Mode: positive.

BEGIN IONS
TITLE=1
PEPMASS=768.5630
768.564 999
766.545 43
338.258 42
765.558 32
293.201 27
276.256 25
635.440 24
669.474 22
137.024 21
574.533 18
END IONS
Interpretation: Tentative composition C43H78NO10+. A better scan would help confirm this. Retention time: 6.5 min.

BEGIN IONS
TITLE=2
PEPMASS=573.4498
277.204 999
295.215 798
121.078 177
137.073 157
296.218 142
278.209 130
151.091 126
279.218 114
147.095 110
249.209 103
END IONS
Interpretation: Unknown. Retention time: 6.6 min.

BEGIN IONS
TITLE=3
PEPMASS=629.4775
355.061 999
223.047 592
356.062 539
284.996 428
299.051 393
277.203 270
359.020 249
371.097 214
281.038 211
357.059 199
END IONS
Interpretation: No annotation. Retention time: 6.6 min.

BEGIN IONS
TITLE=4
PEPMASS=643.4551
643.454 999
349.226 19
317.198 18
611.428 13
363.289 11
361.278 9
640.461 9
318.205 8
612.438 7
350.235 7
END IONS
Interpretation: Tentative composition C37H64NaO7+. A better scan would help confirm this. Retention time: 6.6 min.

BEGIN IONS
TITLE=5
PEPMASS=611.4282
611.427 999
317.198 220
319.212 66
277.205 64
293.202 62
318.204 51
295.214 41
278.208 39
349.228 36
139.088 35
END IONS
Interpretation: No annotation. Retention time: 6.6 min.

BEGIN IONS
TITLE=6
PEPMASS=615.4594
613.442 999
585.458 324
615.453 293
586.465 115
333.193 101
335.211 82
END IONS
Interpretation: Formula candidates: C33H63N2O8+ (score 0.84, explains 69%). If right, neutral C33H62N2O8, [M+H]+. Retention time: 6.7 min.

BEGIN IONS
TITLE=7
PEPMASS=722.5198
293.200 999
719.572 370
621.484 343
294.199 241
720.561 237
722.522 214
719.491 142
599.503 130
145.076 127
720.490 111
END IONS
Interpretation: Small ions: 145.076 C9H9N2+. Retention time: 6.7 min.

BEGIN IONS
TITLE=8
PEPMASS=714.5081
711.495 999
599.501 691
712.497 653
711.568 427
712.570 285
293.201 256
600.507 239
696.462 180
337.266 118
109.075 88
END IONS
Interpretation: Tentative composition C39H73NO8P+. A better scan would help confirm this. Retention time: 6.8 min.

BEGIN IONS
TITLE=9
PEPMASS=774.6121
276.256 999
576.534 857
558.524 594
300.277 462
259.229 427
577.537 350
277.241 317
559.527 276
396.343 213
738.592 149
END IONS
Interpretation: Tentative composition C43H84NO10+. Estimated probability 0.75. Retention time: 6.8 min.
Peak assignments: 259.229 C18H29N+• | 277.241 C18H31NO+• | 576.534 C37H70NO3+

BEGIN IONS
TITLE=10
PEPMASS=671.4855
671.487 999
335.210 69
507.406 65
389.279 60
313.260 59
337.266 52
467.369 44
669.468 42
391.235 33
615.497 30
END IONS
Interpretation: No annotation. Retention time: 6.9 min.

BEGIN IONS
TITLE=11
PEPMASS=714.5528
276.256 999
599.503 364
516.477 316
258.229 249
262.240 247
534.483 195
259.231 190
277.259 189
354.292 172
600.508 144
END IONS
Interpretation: Tentative composition C40H76NO9+. Retention time: 6.9 min.

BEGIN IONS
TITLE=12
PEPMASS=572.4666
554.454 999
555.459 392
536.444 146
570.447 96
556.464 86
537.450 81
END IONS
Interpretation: Losses from the precursor: H2O to 554.454, 2 H2O to 536.444. Formula candidates: C34H63NNaO4+ (score 0.13, explains 64%). Retention time: 6.9 min.

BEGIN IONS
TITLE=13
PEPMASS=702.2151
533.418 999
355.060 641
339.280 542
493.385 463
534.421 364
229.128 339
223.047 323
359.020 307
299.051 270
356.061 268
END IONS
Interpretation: Unassigned. Retention time: 6.9 min.

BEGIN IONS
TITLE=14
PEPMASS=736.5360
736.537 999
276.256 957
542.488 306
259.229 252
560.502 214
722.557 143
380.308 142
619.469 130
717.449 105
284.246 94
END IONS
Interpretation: Tentative composition C40H75NNaO9+. Another ion of the same compound would help confirm this. Retention time: 7.0 min.

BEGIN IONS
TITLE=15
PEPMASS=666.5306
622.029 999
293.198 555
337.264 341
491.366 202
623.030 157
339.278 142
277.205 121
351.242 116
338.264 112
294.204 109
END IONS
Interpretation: Unknown. Retention time: 7.0 min.

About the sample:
Organism listed for the study: Several mushrooms species
MS platform: impact HD
Extract: methanol
Material: mushroom fruiting body tissue
Setting: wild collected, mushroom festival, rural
Data set: Mount Pisgah Mushrooms 2019 Samples
